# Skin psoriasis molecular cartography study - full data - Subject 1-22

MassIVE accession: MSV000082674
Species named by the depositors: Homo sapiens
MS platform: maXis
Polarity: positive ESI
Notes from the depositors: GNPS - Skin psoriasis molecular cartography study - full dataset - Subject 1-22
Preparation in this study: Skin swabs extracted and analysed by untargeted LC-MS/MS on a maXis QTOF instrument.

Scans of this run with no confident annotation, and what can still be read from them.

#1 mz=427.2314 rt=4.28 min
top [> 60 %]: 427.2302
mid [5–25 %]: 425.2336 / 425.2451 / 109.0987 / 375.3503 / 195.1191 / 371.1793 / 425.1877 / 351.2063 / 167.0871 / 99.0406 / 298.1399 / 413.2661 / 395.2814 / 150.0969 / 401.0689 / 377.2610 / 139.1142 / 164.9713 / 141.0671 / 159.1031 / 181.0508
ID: Ion formula probably C20H36NaO8+. Another ion of the same compound would help confirm this.

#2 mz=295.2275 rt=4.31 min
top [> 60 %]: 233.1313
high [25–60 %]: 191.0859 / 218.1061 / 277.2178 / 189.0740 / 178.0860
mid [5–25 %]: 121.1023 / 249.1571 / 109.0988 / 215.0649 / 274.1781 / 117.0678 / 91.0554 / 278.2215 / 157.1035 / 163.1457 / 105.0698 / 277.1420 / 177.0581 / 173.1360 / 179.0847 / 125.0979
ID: Ion formula probably C18H31O3+. Some main peaks are unassigned, so the spectrum may be mixed.

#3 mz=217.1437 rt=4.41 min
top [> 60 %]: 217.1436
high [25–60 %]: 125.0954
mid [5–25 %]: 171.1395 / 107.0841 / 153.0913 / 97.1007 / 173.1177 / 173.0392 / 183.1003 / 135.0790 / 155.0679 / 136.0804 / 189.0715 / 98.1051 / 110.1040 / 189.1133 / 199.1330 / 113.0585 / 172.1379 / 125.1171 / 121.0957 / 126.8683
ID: Likely formula C11H20O4 ([M+H]+, ion C11H21O4+).

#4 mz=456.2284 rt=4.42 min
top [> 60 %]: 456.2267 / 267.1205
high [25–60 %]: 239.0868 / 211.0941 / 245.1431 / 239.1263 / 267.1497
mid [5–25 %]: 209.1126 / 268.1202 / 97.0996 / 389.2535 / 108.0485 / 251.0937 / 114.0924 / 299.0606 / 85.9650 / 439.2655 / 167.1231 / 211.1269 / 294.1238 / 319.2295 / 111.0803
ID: Fragments with one fitting formula: 114.0924 C6H12NO+.

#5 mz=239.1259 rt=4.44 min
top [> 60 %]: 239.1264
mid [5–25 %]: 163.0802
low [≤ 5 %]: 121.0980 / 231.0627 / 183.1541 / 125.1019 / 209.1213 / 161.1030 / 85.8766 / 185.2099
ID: Ion formula probably C13H19O4+. This scan alone may not settle the call.

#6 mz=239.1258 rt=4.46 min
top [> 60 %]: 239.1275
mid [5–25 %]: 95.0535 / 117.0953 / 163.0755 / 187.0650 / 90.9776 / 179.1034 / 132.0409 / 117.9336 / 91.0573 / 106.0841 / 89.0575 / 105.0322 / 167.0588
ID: Ion formula probably C13H19O4+. This scan alone may not settle the call.

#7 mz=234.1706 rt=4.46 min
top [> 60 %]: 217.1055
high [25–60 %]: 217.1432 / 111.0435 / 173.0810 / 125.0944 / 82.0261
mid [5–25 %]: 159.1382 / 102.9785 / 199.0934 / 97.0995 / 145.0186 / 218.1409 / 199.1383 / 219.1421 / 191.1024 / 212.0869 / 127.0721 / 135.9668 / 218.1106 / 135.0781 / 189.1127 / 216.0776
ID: The ion is C11H24NO4+. This scan alone may not settle the call. Some main peaks are unassigned, so the spectrum may be mixed.

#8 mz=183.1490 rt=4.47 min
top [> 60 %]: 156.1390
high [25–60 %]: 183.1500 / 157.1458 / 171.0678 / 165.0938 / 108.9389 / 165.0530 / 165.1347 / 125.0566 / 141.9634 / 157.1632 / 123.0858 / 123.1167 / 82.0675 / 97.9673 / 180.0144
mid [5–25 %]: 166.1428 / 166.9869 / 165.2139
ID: Ion formula probably C10H19N2O+. Some main peaks are unassigned, so the spectrum may be mixed.

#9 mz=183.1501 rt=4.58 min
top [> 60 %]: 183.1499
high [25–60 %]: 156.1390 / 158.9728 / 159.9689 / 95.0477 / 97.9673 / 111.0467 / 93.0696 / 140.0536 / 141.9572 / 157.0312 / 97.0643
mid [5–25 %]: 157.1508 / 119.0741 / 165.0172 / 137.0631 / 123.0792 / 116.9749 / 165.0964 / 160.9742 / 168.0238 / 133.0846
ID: Ion formula probably C10H19N2O+. This scan alone may not settle the call. Some main peaks are unassigned, so the spectrum may be mixed.

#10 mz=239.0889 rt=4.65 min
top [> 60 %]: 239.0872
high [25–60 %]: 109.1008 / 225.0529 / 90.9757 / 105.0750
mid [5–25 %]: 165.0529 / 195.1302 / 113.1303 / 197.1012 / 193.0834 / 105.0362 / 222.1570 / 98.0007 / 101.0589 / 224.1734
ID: Ion formula probably C10H16NaO5+. Another ion of the same compound would help confirm this.

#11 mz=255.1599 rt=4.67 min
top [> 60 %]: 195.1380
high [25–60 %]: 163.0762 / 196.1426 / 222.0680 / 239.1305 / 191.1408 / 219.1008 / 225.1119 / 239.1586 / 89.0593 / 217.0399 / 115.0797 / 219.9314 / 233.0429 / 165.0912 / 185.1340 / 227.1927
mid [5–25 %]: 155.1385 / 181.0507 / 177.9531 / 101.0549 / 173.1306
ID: Losses from the precursor: C2H4O2 to 195.1380. Fragments with one fitting formula: 89.0593 C4H9O2+. Commonly read as 89.0593 (polyethylene glycol unit), though other structures fit.

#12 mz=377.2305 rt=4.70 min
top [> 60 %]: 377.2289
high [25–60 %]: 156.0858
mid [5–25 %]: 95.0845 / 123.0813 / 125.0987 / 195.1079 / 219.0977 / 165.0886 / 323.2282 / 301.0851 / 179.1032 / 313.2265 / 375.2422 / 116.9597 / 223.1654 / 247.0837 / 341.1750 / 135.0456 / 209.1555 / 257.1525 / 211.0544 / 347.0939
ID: Fragments with one fitting formula: 123.0813 C8H11O+.

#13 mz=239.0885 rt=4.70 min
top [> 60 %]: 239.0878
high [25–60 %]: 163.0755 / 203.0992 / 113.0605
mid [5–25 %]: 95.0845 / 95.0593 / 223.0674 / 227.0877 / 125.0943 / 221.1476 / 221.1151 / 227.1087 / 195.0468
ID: [M+Na]+ of C10H16O5, probably Lactone G (AA-DEG), O=C1CCCCC(=O)OCCOCCO1. Another ion of the same compound would help confirm this. Confidence 0.74.
Peak assignments: 95.0845 C7H11+; 113.0605 C6H9O2+; 125.0943 C6H14NaO+; 163.0755 C10H11O2+ loss of H5NaO3; 239.0878 C10H16NaO5+ (precursor)

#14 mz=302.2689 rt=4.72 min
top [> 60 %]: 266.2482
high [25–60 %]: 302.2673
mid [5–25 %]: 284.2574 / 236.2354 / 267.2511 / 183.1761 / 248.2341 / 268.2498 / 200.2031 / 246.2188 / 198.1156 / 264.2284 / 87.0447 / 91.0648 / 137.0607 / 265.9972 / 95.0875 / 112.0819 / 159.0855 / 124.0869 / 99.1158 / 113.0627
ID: Ion formula probably C17H36NO3+. This scan alone may not settle the call. Confidence 0.78.
Peak assignments: 87.0447 C4H7O2+; 99.1158 C7H15+; 236.2354 C16H30N+ loss of CH6O3; 266.2482 C17H32NO+ loss of 2 H2O; 284.2574 C17H34NO2+ loss of H2O; 302.2673 C17H36NO3+ (precursor)
Ranked candidates for C17H35NO3 [M+H]+: 2-dodecyl-5-(hydroxymethyl)pyrrolidine-3,4-diol, CCCCCCCCCCCCC1NC(CO)C(O)C1O 12%; 2-(hydroxymethyl)-6-undecylpiperidine-3,4-diol, CCCCCCCCCCCC1CC(O)C(O)C(CO)N1 8%; 2-(1-hydroxytridecyl)pyrrolidine-3,4-diol, CCCCCCCCCCCCC(O)C1NCC(O)C1O 6%; 2-dodecylpiperidine-3,4,5-triol, CCCCCCCCCCCCC1NCC(O)C(O)C1O 4%; not listed 70%

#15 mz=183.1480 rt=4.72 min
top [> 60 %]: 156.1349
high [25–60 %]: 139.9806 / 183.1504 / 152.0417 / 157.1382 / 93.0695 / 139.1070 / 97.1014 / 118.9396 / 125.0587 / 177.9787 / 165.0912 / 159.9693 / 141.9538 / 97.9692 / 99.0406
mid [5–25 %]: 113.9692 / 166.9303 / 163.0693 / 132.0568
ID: Fragments with one fitting formula: 97.1014 C7H13+, 93.0695 C7H9+.
